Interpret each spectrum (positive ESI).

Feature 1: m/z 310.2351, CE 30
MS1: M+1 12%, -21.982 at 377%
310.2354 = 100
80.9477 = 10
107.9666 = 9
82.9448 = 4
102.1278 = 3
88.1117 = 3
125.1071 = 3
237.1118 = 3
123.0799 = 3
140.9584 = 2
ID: The ion is C16H33NNaO3+. This ion alone may not settle the call. Retention 1452 s.

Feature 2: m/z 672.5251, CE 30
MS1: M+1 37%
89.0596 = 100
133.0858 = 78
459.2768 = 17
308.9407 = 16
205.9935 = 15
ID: C34H74NO11+; most likely C34H70O11 as [M+NH4]+. No structure assigned. Likely class: Organooxygen compounds. (p = 0.71). Retention 1450 s.
Assigned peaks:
- 133.0858: C6H13O3+
- 89.0596: C4H9O2+

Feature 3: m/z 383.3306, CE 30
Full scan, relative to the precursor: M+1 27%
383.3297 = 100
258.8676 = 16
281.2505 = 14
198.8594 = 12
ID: Best ion formula, uncertain: C27H43O+. This scan alone may not settle the call. Retention 1452 s.

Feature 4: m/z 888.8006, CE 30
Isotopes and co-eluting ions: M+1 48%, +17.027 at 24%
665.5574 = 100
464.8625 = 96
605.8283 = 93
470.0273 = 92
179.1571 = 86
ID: Best ion formula, uncertain: C56H106NO6+. Much of the strong signal is not assigned to this ion. Retention 1453 s.

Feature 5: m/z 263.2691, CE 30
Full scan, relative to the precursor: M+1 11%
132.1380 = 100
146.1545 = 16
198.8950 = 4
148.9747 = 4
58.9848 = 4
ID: Best ion formula, uncertain: C14H35N2O2+. This scan alone may not settle the call. (p = 0.73). Retention 1450 s.
Assigned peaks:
- 146.1545: C8H20NO+
- 132.1380: C7H18NO+

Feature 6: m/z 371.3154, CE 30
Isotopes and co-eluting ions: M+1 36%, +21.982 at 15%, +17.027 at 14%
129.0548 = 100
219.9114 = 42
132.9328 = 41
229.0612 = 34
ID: Best ion formula, uncertain: C22H43O4+. Much of the strong signal is not assigned to this ion. Retention 1451 s.

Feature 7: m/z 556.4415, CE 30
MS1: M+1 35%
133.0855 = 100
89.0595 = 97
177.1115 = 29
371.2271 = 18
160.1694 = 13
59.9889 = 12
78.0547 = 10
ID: Likely Octaethylene glycol monododecyl ether, CCCCCCCCCCCCOCCOCCOCCOCCOCCOCCOCCOCCO or a close isomer (C28H58O9, [M+NH4]+). Likely class: Organooxygen compounds. (p = 0.74). Retention 1450 s.
Chance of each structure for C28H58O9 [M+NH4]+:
- Octaethylene glycol monododecyl ether, CCCCCCCCCCCCOCCOCCOCCOCCOCCOCCOCCOCCO 0.74
- something else 0.26
Assigned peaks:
- 371.2271: C16H35O9+
- 177.1115: C8H17O4+
- 160.1694: C9H22NO+
- 133.0855: C6H13O3+
- 89.0595: C4H9O2+

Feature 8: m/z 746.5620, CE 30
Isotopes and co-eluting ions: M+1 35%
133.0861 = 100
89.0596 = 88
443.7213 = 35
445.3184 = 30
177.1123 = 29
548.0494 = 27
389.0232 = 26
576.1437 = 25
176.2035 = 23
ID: C37H80NO13+; most likely C37H76O13 as [M+NH4]+. No structure assigned. (p = 0.74). Retention 1452 s.
Chance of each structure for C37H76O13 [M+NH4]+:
- CCCCCCCCCCCCCOCCOCCOCCOCCOCCOCCOCCOCCOCCOCCOCCOCCO 0.20
- something else 0.80
Assigned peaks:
- 177.1123: C8H17O4+
- 133.0861: C6H13O3+
- 89.0596: C4H9O2+

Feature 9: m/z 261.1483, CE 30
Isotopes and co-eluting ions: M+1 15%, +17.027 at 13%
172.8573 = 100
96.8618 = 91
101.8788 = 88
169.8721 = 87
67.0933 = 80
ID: The ion is C16H21O3+. This ion alone may not settle the call. Much of the strong signal is not assigned to this ion. Retention 1450 s.

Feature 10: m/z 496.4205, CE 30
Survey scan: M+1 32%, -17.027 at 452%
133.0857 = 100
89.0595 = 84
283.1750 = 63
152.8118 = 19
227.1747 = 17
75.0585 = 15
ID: C26H58NO7+; most likely C26H54O7 as [M+NH4]+. No structure assigned. (p = 0.89). Retention 1450 s.
Chance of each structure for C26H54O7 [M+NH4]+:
- 3,6,9,12,15,18-Hexaoxadotriacontan-1-ol, CCCCCCCCCCCCCCOCCOCCOCCOCCOCCOCCO 0.30
- CCCCCCCCCCCCC(C)OCCOCCOCCOCCOCCOCCO (in silico) 0.07
- something else 0.63
Assigned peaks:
- 283.1750: C12H27O7+

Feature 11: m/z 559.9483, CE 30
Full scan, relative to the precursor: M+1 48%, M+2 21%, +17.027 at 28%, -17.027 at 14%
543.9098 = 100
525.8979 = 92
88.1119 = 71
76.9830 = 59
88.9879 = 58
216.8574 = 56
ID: Reads as inorganic or metal-containing ion. (p = 0.65). Retention 1452 s.

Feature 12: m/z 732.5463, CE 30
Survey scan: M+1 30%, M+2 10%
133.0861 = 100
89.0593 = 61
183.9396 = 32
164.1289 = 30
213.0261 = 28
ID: Best ion formula, uncertain: C36H78NO13+. (p = 0.82). Retention 1450 s.
Assigned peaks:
- 213.0261: C8H7NO6+•
- 133.0861: C6H13O3+
- 89.0593: C4H9O2+

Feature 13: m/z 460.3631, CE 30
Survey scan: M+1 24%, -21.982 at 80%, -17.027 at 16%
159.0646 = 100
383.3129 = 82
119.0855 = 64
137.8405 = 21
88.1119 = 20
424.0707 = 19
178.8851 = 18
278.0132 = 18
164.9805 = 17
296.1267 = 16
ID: The ion is C25H50NO6+. This scan alone may not settle the call. Retention 1451 s.

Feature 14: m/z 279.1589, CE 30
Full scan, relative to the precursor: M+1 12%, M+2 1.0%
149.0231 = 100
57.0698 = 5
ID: [M+H]+ of C16H22O4; best candidate, uncertain: MEHP, CCCCC(CC)COC(=O)c1ccccc1C(=O)O. Likely class: Benzene and substituted derivatives. (p = 0.66). Retention 1451 s.
Chance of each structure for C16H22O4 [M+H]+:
- MEHP, CCCCC(CC)COC(=O)c1ccccc1C(=O)O 0.66
- Octyl hydrogen phthalate, CCCCCCCCOC(=O)c1ccccc1C(=O)O 0.04
- something else 0.30
Assigned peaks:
- 149.0231: C8H5O3+
- 57.0698: C4H9+

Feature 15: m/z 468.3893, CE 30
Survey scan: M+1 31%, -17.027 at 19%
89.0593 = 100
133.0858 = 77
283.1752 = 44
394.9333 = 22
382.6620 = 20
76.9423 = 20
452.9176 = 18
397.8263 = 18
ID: C24H54NO7+; most likely C24H50O7 as [M+NH4]+. No structure assigned. Likely class: Organooxygen compounds. (p = 0.74). Retention 1451 s.
Chance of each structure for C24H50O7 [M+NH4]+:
- Hexaethylene glycol monododecyl ether, CCCCCCCCCCCCOCCOCCOCCOCCOCCOCCO 0.14
- CCCCCCCCCCC(C)OCCOCCOCCOCCOCCOCCO (in silico) 0.10
- CC(C)CC(C)CC(CC(C)C)OCCOCCOCCOCCOCCOCCO 0.05
- something else 0.71
Assigned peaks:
- 283.1752: C12H27O7+

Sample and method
Source: Caenorhabditis elegans
Instrument: Thermo Orbitrap ID-X Tribrid
Medium: NGM plates with OP50, 51 mM NaCl
Method: positive mode lipidomics, C18
Time: day 1 adult
Material: whole worms (day 1 adults)
Genotype: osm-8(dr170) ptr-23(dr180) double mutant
Sample: sample source: C.Elegans tissue
Title: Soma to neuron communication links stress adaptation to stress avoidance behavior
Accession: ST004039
